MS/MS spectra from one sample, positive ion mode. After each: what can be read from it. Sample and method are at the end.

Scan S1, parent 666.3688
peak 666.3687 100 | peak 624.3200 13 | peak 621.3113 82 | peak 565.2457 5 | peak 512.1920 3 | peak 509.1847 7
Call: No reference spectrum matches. No formula scored well. Precursor loses C3H6 to 624.3200, C2H7N to 621.3113. RT = 286 s

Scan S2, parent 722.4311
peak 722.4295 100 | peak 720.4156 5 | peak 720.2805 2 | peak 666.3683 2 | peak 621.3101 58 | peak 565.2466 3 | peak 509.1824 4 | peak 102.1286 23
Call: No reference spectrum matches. Formula candidates: C35H64NO14+, score 0.14. By mass alone: 102.1286 C6H16N+. RT = 286 s

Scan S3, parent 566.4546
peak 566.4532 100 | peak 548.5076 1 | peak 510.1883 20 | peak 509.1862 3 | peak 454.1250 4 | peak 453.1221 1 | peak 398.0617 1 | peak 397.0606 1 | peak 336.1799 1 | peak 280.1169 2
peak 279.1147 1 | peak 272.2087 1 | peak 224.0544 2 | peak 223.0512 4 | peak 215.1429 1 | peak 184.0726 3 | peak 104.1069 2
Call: Tentative composition C30H65NO6P+. RT = 292 s

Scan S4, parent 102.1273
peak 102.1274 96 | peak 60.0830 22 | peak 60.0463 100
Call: Tentative composition C6H16N+. RT = 298 s

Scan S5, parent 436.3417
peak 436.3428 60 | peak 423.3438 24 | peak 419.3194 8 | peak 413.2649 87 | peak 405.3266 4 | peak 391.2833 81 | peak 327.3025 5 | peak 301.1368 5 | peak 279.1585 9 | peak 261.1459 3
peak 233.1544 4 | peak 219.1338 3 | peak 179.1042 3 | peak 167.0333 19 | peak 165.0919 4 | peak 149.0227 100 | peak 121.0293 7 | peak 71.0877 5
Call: Likely formula C26H42O4 ([M+NH4]+, ion C26H46NO4+). Likely class: Benzene and substituted derivatives. A better scan would help confirm this. RT = 298 s.
Peak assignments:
- 436.3428 = C26H46NO4+ (precursor)
- 391.2833 = C24H39O4+ loss of C2H7N
- 327.3025 = C24H39+
- 279.1585 = C16H23O4+
- 167.0333 = C8H7O4+
- 165.0919 = C10H13O2+
- 149.0227 = C8H5O3+
- 121.0293 = C7H5O2+

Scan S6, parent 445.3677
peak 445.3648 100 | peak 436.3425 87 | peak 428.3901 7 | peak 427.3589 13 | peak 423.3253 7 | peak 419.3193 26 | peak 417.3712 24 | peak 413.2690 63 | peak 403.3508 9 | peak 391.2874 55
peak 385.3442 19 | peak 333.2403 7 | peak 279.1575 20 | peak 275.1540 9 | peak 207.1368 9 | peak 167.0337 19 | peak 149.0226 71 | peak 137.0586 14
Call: Ion formula C29H49O3+; adduct and structure open. A better scan would help confirm this. Some main peaks are unassigned, so the spectrum may be mixed. RT = 299 s

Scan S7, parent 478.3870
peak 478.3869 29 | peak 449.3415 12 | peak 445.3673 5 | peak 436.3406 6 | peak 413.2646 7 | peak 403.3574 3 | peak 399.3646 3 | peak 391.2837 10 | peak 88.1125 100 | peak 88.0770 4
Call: Tentative composition C29H52NO4+. RT = 299 s.
Peak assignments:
- 478.3869 = C29H52NO4+ (precursor)
- 436.3406 = C26H46NO4+ loss of C3H6
- 391.2837 = C24H39O4+ loss of C5H13N
- 88.1125 = C5H14N+

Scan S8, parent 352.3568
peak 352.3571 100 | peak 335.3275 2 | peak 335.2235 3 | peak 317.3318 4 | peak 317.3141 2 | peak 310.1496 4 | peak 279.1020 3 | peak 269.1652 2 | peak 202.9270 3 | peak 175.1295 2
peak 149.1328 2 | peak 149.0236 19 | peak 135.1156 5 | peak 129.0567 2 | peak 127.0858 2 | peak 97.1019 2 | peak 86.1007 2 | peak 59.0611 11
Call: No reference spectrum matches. No formula scored well. By mass alone: 149.1328 C11H17+, 97.1019 C7H13+, 59.0611 C2H7N2+. RT = 303 s

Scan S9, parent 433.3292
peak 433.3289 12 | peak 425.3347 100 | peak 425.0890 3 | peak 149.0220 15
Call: Ion formula C27H45O4+; adduct and structure open. A better scan would help confirm this. Some main peaks are unassigned, so the spectrum may be mixed. RT = 305 s

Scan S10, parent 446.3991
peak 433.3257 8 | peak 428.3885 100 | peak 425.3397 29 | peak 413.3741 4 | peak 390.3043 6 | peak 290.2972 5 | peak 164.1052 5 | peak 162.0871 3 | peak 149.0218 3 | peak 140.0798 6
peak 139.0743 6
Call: Ion formula C29H52NO2+; adduct and structure open. A better scan would help confirm this. RT = 306 s.
Peak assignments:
- 428.3885 = C29H50NO+ loss of H2O
- 139.0743 = C8H11O2+

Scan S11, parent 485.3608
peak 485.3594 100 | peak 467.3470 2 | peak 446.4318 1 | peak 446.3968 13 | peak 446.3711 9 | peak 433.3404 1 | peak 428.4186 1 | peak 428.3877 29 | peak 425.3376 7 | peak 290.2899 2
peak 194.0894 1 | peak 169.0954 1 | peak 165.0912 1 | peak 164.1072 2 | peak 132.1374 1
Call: Ion formula C29H50NaO4+; adduct and structure open. This ion alone may not settle the call. RT = 306 s

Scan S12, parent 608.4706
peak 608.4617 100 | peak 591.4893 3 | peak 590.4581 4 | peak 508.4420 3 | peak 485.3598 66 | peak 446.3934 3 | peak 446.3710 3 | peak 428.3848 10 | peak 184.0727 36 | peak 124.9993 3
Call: Likely the lipid PC O-24:0 (C32H66NO7P, [M+H]+). RT = 306 s.
Peak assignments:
- 608.4617 = C32H67NO7P+ (precursor)
- 590.4581 = C32H65NO6P+ loss of H2O
- 485.3598 = C24H54O7P+
- 184.0727 = C5H15NO4P+
- 124.9993 = C2H6O4P+

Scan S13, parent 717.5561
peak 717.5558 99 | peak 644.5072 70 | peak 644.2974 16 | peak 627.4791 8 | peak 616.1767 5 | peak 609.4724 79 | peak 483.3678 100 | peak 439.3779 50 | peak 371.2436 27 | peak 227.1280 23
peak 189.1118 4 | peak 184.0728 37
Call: Tentative composition C39H78N2O7P+. A better scan would help confirm this. RT = 307 s

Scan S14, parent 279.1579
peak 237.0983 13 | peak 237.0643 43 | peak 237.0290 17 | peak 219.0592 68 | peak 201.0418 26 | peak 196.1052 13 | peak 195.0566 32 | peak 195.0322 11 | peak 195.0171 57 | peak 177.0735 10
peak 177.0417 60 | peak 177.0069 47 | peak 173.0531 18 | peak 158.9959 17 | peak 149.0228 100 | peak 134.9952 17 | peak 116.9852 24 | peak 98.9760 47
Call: Ion formula C16H23O4+; adduct and structure open. Possibly formed in the source. Some main peaks are unassigned, so the spectrum may be mixed. RT = 311 s

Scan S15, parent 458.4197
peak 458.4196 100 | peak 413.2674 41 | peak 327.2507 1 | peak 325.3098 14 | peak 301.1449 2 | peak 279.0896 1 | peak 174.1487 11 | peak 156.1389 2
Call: Tentative composition C27H56NO4+. RT = 311 s

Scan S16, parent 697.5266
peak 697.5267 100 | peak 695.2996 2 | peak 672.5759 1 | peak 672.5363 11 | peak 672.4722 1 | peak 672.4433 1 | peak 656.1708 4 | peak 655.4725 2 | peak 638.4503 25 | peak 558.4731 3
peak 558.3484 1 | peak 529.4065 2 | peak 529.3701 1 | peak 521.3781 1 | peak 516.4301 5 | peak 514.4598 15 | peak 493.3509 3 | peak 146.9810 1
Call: Likely the lipid SM 32:1;O2 (C37H75N2O6P, [M+Na]+). RT = 312 s.
Peak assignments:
- 697.5267 = C37H75N2NaO6P+ (precursor)
- 638.4503 = C34H66NNaO6P+ loss of C3H9N
- 529.4065 = C27H59N2NaO4P+
- 529.3701 = C26H55N2NaO5P+

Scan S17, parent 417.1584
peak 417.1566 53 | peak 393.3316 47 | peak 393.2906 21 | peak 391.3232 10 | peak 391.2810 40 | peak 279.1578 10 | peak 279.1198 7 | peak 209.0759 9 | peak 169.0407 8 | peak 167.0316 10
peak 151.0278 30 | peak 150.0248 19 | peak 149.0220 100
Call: Tentative composition C19H31O6P2+. A better scan would help confirm this. RT = 313 s

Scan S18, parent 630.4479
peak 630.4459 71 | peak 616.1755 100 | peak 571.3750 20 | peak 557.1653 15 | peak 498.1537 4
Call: Tentative composition C32H66NNaO7P+. A better scan would help confirm this. Some main peaks are unassigned, so the spectrum may be mixed. RT = 314 s

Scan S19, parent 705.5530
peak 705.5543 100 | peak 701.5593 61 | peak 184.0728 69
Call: Likely formula C38H77N2O7P ([M+H]+, ion C38H78N2O7P+). RT = 317 s.
Peak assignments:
- 705.5543 = C38H78N2O7P+ (precursor)
- 184.0728 = C5H15NO4P+

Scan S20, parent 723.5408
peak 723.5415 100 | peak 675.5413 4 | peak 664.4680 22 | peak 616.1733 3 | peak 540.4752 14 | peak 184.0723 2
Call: Likely formula C39H77N2O6P ([M+Na]+, ion C39H77N2NaO6P+). Likely class: Sphingolipids. RT = 318 s.
Peak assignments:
- 723.5415 = C39H77N2NaO6P+ (precursor)
- 664.4680 = C36H68NNaO6P+ loss of C3H9N

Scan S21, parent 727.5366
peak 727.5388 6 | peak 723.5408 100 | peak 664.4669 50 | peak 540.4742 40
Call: Tentative composition C38H77N2NaO7P+. This ion alone may not settle the call. Some main peaks are unassigned, so the spectrum may be mixed. RT = 319 s

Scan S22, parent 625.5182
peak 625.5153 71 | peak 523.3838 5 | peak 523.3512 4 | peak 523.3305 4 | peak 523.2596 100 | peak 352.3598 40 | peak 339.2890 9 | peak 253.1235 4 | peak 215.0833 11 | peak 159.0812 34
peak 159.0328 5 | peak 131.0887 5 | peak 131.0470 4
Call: Reads as siloxane background ion. A better scan would help confirm this. RT = 321 s

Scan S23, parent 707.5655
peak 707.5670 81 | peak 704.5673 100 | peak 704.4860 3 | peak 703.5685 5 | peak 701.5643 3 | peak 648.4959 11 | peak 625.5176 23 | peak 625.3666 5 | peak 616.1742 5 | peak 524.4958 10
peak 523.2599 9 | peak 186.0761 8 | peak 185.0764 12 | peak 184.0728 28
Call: Reads as siloxane background ion. A better scan would help confirm this. RT = 321 s

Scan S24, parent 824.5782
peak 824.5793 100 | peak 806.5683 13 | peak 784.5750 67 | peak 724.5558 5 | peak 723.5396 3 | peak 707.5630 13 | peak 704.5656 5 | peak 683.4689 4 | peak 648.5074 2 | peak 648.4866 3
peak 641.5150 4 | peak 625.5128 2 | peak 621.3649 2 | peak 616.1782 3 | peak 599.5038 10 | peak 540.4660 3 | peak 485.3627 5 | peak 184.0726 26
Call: Tentative composition C46H83NO9P+. RT = 322 s

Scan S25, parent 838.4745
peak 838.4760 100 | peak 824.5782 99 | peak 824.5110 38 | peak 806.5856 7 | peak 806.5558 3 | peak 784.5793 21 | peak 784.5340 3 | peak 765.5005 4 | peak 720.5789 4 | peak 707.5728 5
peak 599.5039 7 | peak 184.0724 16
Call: Tentative composition C48H69KN3O7+. This ion alone may not settle the call. Some main peaks are unassigned, so the spectrum may be mixed. RT = 322 s

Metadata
Species: Mus musculus
Treatment: maternal Western diet plus BPA
Material: plasma
Time: 10 months
Data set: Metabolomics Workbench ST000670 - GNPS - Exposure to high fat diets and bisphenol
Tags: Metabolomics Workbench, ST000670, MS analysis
